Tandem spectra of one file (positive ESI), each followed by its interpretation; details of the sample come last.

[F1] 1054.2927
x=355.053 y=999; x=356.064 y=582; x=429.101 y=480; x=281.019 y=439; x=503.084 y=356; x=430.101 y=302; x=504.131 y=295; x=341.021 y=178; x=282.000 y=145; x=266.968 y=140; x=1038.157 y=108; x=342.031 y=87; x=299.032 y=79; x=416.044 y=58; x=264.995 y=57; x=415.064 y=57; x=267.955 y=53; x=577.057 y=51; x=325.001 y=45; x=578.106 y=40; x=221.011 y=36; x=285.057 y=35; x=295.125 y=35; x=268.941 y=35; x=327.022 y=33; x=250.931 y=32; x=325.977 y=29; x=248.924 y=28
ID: Likely siloxane background ion. This scan alone may not settle the call. Retention time: 4095 s.

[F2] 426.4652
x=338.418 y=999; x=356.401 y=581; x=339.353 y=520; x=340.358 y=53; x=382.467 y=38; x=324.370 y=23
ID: Composition C28H60NO+; not identified further. This scan alone may not settle the call. Much of the strong signal is not assigned to this ion. Retention time: 4096 s.

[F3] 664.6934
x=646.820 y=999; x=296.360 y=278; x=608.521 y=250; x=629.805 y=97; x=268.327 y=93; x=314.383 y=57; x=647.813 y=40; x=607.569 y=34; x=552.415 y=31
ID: Composition C44H90NO2+; not identified further. This scan alone may not settle the call. Much of the strong signal is not assigned to this ion. Retention time: 4100 s.

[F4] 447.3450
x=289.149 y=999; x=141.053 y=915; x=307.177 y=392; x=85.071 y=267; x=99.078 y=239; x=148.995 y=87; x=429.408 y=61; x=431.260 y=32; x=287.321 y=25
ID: Tentative composition C28H47O4+. This scan alone may not settle the call. Much of the strong signal is not assigned to this ion. Retention time: 4102 s.

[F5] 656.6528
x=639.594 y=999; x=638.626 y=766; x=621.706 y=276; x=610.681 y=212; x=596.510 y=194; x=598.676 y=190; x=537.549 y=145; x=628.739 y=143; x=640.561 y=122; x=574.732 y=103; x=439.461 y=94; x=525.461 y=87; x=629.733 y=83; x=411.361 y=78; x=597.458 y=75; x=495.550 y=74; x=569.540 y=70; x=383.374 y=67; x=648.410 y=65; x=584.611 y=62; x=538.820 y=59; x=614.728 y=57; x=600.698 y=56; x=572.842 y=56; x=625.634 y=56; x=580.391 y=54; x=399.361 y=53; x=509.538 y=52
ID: Tentative composition C41H86NO4+. This scan alone may not settle the call. Retention time: 4108 s.

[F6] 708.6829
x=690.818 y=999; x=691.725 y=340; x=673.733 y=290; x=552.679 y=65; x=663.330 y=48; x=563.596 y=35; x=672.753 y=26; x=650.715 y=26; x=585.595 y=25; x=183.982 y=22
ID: Tentative composition C45H90NO4+. This scan alone may not settle the call. Much of the strong signal is not assigned to this ion. Retention time: 4115 s.

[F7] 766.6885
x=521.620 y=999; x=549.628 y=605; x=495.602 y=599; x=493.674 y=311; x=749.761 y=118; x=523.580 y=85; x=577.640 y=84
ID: Composition C47H92NO6+; not identified further. This scan alone may not settle the call. Retention time: 4118 s.

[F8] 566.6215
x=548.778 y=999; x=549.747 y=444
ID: Composition C38H80NO+; not identified further. This scan alone may not settle the call. Retention time: 4121 s.

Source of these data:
Source: Homo sapiens
MS platform: LTQ Orbitrap Velos
Study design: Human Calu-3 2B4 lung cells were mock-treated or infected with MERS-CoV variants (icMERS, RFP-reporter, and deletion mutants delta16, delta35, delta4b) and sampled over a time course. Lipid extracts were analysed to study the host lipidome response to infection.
Time: 0 hours
Material: Calu-3 2B4 cells
Treatment: icMERS-CoV infection
Method: lipidomics, positive mode
Project: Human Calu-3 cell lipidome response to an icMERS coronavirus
